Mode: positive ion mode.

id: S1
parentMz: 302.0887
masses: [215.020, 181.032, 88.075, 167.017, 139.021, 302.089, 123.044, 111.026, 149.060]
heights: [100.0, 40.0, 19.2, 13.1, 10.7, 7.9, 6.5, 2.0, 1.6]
assignment: ["C9H11O2S2+ (loss of C4H9NO)", "C9H9O2S+ (loss of C4H11NOS)", "C4H10NO+", "C8H7O2S+ (loss of C5H13NOS)", "C7H7OS+ (loss of C6H13NO2S)", "C13H20NO3S2+ (precursor)", "C7H7O2+ (loss of C6H13NOS2)", null, null]
Likely formula C13H19NO3S2 ([M+H]+, ion C13H20NO3S2+). Estimated probability 0.72. Observed at 197 s.

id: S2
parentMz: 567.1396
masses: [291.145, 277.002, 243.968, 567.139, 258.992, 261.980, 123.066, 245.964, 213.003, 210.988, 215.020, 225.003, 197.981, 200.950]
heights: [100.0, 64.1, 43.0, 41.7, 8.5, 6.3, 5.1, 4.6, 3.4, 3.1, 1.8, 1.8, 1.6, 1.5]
Candidate ion formulas, none certain: C25H27O15+ (100% of fragment height). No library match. Observed at 403 s.

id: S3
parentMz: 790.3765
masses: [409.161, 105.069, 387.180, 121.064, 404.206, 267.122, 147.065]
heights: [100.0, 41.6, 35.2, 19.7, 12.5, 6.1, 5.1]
assignment: [null, "C8H9+", "C22H27O6+", "C8H9O+", null, "C14H19O5+", "C6H11O4+"]
Best ion formula, uncertain: C44H56NO12+. Another ion of the same compound would help confirm this. Estimated probability 0.72. Observed at 549 s.

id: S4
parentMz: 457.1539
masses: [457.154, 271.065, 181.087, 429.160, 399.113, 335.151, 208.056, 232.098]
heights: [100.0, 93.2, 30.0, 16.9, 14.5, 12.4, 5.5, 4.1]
assignment: ["C22H25N4O5S+ (precursor)", null, "C10H13O3+", "C21H25N4O4S+ (loss of CO)", "C19H19N4O4S+ (loss of C3H6O)", null, null, null]
Likely formula C22H24N4O5S ([M+H]+, ion C22H25N4O5S+). Estimated probability 0.84. Observed at 346 s.

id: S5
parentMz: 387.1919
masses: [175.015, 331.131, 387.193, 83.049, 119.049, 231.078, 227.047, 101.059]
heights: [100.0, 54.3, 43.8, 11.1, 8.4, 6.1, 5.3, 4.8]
assignment: [null, "C17H19N2O5+ (loss of C4H8)", "C21H27N2O5+ (precursor)", "C5H7O+", "C8H7O+", "C12H11N2O3+ (loss of C9H16O2)", "C12H7N2O3+ (loss of C9H20O2)", "C5H9O2+"]
Best ion formula, uncertain: C21H27N2O5+. Estimated probability 0.75. Observed at 598 s.

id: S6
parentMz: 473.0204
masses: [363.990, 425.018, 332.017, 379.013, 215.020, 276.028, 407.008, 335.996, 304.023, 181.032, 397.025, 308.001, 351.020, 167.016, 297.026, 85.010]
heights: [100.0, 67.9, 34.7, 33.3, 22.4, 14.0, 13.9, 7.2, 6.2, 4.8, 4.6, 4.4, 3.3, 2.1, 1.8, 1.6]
Likely iron adduct ion: FeC14H20NO12Na+. Estimated probability 0.61. Observed at 579 s.

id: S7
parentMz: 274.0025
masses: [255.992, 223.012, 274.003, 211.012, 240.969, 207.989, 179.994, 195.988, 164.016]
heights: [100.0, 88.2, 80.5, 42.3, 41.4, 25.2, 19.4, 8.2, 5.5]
assignment: ["C10H10NOS3+ (loss of H2O)", null, "C10H12NO2S3+ (precursor)", null, null, "C9H6NOS2+ (loss of CH6OS)", "C8H6NS2+ (loss of C2H6O2S)", "C8H6NOS2+ (loss of C2H6OS)", "C8H6NOS+ (loss of C2H6OS2)"]
Likely formula C10H11NO2S3 ([M+H]+, ion C10H12NO2S3+). Estimated probability 0.90. Observed at 386 s.

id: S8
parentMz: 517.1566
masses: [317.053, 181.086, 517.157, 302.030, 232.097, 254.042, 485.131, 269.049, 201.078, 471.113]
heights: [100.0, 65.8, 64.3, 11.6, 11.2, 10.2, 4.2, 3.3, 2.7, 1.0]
assignment: [null, "C10H13O3+", "C24H29N4O5S2+ (precursor)", null, "C13H14NO3+", null, "C23H25N4O4S2+ (loss of CH4O)", null, null, null]
Best ion formula, uncertain: C24H29N4O5S2+. Estimated probability 0.77. Observed at 444 s.

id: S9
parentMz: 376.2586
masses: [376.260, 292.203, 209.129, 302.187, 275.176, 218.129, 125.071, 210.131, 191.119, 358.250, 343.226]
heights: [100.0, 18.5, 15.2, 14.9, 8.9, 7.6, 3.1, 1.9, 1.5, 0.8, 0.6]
assignment: ["C21H34N3O3+ (precursor)", "C16H26N3O2+ (loss of C5H8O)", "C11H17N2O2+ (loss of C10H17NO)", "C17H24N3O2+ (loss of C4H10O)", "C16H23N2O2+ (loss of C5H11NO)", "C12H16N3O+ (loss of C9H18O2)", "C6H9N2O+", null, "C11H15N2O+ (loss of C10H19NO2)", "C21H32N3O2+ (loss of H2O)", null]
Tentatively CC(C)(C)C(=O)Nc1cc(NC(=O)C(C)(C)C)cc(NC(=O)C(C)(C)C)c1 (C21H33N3O3, [M+H]+). Estimated probability 0.69. Observed at 569 s.
Chance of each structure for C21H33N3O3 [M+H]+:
- CC(C)(C)C(=O)Nc1cc(NC(=O)C(C)(C)C)cc(NC(=O)C(C)(C)C)c1 0.69
- none of these 0.31

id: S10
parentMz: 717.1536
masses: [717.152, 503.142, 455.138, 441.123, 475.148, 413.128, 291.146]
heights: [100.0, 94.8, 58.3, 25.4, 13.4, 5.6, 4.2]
Candidate ion formulas, none certain: C29H33O21+ (100% of fragment height). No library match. Observed at 480 s.

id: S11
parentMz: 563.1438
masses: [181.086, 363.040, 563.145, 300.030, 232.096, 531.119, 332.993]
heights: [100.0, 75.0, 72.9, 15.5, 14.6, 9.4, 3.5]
Candidate ion formulas, none certain: C19H31O19+ (100% of fragment height). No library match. Observed at 489 s.

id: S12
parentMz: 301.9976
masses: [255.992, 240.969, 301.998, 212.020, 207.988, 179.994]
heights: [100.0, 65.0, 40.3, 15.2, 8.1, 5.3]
Reads as metal adduct ion. Estimated probability 0.57. Observed at 399 s.

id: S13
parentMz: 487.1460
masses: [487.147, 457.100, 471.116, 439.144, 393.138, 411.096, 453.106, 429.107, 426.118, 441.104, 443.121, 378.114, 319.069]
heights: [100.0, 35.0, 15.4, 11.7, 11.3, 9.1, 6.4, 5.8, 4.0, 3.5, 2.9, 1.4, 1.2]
Neutral losses: C2H6O to 441.104, CH4S to 439.144. Candidate ion formulas, none certain: C21H27O13+ (100% of fragment height). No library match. Observed at 438 s.

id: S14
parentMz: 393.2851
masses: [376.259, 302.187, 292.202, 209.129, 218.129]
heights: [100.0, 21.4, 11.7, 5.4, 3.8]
assignment: ["C21H34N3O3+ (loss of NH3)", null, "C16H26N3O2+ (loss of C5H11NO)", "C11H17N2O2+ (loss of C10H20N2O)", null]
Tentatively CC(C)(C)C(=O)Nc1cc(NC(=O)C(C)(C)C)cc(NC(=O)C(C)(C)C)c1 (C21H33N3O3, [M+NH4]+). Class: Benzene and substituted derivatives. Estimated probability 0.65. Observed at 570 s.
Chance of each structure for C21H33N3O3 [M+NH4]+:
- CC(C)(C)C(=O)Nc1cc(NC(=O)C(C)(C)C)cc(NC(=O)C(C)(C)C)c1 0.65
- N-[3,5-bis(2-methylbutanoylamino)phenyl]-2-methylbutanamide, CCC(C)C(=O)Nc1cc(NC(=O)C(C)CC)cc(NC(=O)C(C)CC)c1 0.05
- none of these 0.30

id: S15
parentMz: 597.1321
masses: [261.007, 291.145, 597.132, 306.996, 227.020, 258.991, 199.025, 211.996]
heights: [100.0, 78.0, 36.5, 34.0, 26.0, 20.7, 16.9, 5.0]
Candidate ion formulas, none certain: C22H29O19+ (100% of fragment height). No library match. Observed at 482 s.

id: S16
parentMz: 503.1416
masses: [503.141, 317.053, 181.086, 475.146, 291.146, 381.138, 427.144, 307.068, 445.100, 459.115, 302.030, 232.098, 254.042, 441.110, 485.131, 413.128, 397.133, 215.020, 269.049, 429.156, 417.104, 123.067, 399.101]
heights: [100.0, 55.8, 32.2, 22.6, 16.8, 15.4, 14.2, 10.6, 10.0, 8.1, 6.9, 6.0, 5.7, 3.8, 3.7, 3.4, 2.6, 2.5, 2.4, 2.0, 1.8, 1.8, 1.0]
assignment: ["C23H27N4O5S2+ (precursor)", null, "C10H13O3+", "C22H27N4O4S2+ (loss of CO)", null, null, null, null, "C20H21N4O4S2+ (loss of C3H6O)", "C21H23N4O4S2+ (loss of C2H4O)", null, null, "C10H12N3OS2+", "C21H21N4O3S2+ (loss of C2H6O2)", "C23H25N4O4S2+ (loss of H2O)", null, null, null, null, null, null, null, null]
Likely formula C23H26N4O5S2 ([M+H]+, ion C23H27N4O5S2+). Estimated probability 0.73. Observed at 405 s.

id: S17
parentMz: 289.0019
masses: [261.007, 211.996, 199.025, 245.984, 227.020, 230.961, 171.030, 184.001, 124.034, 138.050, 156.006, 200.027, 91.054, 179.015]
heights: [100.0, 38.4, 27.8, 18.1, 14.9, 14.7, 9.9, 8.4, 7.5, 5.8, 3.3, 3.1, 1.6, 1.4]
assignment: ["C10H13O2S3+ (loss of CO)", null, "C9H11OS2+ (loss of C2H2O2S)", null, "C10H11O2S2+ (loss of CH2OS)", "C8H7O2S3+ (loss of C3H6O)", "C8H11S2+ (loss of C3H2O3S)", null, null, null, null, null, null, null]
Likely formula C11H12O3S3 ([M+H]+, ion C11H13O3S3+). Estimated probability 0.83. Observed at 449 s.
Chance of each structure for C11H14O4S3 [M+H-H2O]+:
- CSc1c(O)c(SC)c(SC)c(O)c1CC(=O)O 0.11
- none of these 0.89

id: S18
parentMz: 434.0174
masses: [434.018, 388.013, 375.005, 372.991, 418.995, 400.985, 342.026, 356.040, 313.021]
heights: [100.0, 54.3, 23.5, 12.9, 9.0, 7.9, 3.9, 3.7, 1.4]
Neutral losses: CH2O2 to 388.013. Candidate ion formulas, none certain: C14H12NO15+ (100% of fragment height); C18H12NO10S+ (100% of fragment height); C18H17BrN3O3S+ (100% of fragment height). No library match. Observed at 509 s.

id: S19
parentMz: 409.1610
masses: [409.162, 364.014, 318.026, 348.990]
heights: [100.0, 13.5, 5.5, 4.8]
Ion formula C22H26NaO6+; adduct and structure open. Another ion of the same compound would help confirm this. Observed at 542 s.

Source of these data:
Sample origin: Burkholderia cenocepacia
Instrument: impact II
This injection: dose: 30 uM; time: 24 h; extract: ethyl acetate liquid-liquid; medium: SCFM2; strain: J2315
Dataset: Burkholderia trimethoprim SCFM2vsLB
